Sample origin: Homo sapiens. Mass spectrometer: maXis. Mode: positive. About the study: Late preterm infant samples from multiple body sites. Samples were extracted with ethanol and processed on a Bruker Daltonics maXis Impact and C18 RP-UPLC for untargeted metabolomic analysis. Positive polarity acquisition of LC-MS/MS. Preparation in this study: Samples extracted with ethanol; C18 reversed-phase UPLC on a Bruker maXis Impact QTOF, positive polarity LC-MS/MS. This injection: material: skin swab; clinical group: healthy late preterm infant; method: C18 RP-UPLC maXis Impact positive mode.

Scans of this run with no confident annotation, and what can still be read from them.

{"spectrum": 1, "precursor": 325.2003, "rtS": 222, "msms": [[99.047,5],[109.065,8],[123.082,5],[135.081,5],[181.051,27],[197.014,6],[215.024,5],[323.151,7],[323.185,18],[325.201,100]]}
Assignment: Best ion formula, uncertain: C18H29O5+. This ion alone may not settle the call.

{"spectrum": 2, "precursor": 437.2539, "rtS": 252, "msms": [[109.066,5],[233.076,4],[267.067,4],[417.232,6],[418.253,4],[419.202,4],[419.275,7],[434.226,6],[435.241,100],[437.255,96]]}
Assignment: Best ion formula, uncertain: C22H38NaO7+.

{"spectrum": 3, "precursor": 431.2315, "rtS": 277, "msms": [[97.102,15,"C7H13+"],[123.081,50,"C8H11O+"],[125.098,41,"C8H13O+"],[141.093,17],[189.115,28],[227.130,100,"C12H19O4+"],[228.128,17],[243.124,19,"C12H19O5+"],[245.141,34,"C12H21O5+"],[413.219,22,"C21H33O8+ loss of H2O"]]}
Assignment: Best ion formula, uncertain: C21H35O9+.

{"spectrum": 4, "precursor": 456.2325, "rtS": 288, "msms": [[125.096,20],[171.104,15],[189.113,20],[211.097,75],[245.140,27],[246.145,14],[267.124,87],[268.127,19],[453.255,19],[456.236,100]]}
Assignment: Formula: undetermined. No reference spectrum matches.

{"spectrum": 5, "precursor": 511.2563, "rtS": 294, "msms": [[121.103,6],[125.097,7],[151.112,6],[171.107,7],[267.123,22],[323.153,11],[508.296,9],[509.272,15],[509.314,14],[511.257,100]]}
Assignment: Low-mass fragments fit 121.103 C9H13+. Formula: undetermined. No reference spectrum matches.

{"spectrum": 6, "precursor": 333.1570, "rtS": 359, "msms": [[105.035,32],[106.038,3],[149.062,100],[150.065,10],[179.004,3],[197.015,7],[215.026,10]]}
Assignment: Candidate ion formulas, none certain: C14H26N2O5P+ 0.16. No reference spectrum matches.

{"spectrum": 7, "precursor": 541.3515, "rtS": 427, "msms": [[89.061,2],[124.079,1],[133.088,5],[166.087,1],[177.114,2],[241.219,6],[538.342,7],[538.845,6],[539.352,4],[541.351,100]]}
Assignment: Low-mass fragments fit 89.061 C4H9O2+. Possible markers: 89.061 (polyethylene glycol unit). Formula: undetermined. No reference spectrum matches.

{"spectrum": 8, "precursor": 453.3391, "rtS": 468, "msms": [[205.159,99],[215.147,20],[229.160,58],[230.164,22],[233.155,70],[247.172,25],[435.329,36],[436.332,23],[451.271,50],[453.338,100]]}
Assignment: Neutral losses: H2O to 435.329. Formula: undetermined. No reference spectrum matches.

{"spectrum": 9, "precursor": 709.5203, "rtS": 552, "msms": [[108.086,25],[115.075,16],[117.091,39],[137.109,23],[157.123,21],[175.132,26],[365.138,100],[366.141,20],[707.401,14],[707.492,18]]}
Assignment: Low-mass fragments fit 137.109 C8H13N2+. Formula: undetermined. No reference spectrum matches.

{"spectrum": 10, "precursor": 315.1261, "rtS": 751, "msms": [[105.035,29,"C7H5O+"],[106.037,3],[149.061,100,"C9H9O2+"],[150.064,10],[174.903,3],[192.913,4],[210.923,3],[266.912,2]]}
Assignment: Likely Diethylene glycol dibenzoate, O=C(OCCOCCOC(=O)c1ccccc1)c1ccccc1 or a close isomer (C18H18O5, [M+H]+).
Candidates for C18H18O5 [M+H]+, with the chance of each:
- 0.44 Diethylene glycol dibenzoate, O=C(OCCOCCOC(=O)c1ccccc1)c1ccccc1
- 0.56 none of these
